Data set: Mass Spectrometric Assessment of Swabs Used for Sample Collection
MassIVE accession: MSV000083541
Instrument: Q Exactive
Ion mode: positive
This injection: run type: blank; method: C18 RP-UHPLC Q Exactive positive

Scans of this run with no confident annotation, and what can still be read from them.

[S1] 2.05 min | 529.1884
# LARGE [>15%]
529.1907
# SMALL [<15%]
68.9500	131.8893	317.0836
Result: Tentative composition C22H34NaO13+.

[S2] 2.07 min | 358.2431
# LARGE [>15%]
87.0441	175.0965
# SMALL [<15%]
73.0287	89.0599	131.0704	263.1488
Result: Small ions: 131.0704 C6H11O3+, 89.0599 C4H9O2+, 87.0441 C4H7O2+. Formula: undetermined. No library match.

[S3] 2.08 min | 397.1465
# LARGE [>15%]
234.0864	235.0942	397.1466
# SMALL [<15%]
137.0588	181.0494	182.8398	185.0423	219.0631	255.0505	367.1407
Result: [M+Na]+ of C17H26O9; a weak lead is Dihydrosyringin, COc1cc(CCCO)cc(OC)c1OC1OC(CO)C(O)C(O)C1O or something close to it. Class: Organooxygen compounds. Estimated probability 0.54.
Annotated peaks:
  397.1466 C17H26NaO9+ precursor
  255.0505 C11H11O7+
  235.0942 C11H16NaO4+
  234.0864 C11H15NaO4+•
  219.0631 C10H12NaO4+
  185.0423 C6H10NaO5+
  181.0494 C9H9O4+
  137.0588 C8H9O2+
Possible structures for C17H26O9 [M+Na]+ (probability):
  Dihydrosyringin, COc1cc(CCCO)cc(OC)c1OC1OC(CO)C(O)C(O)C1O 0.54
  not listed 0.46

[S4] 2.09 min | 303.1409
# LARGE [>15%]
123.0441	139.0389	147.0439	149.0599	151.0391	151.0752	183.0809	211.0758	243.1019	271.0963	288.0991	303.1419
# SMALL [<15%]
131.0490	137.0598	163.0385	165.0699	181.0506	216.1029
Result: Likely calcium adduct ion: CaC12H27N2O2S+. Estimated probability 0.53.

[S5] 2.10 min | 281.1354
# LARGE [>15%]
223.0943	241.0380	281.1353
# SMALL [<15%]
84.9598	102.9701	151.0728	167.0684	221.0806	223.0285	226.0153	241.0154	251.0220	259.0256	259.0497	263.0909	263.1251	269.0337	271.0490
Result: Losses from the precursor: H2O to 263.1251. Formula: undetermined. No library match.

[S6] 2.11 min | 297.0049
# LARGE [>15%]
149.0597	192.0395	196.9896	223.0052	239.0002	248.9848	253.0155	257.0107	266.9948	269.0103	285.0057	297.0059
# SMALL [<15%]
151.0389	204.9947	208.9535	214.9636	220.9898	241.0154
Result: Losses from the precursor: CO to 269.0103, CH2O to 266.9948, CO2 to 253.0155, C2H2O3 to 223.0052. Formula candidates: C12H9O7S+ (84% of fragment height). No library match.

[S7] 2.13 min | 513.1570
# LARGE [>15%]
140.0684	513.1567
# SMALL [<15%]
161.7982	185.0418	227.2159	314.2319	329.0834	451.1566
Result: Ion formula C21H30NaO13+; adduct and structure open. A better scan would help confirm this.

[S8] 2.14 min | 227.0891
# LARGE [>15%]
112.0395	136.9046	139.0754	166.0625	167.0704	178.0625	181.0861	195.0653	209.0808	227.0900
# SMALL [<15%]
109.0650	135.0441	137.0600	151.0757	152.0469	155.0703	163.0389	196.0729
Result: Formula: undetermined. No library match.
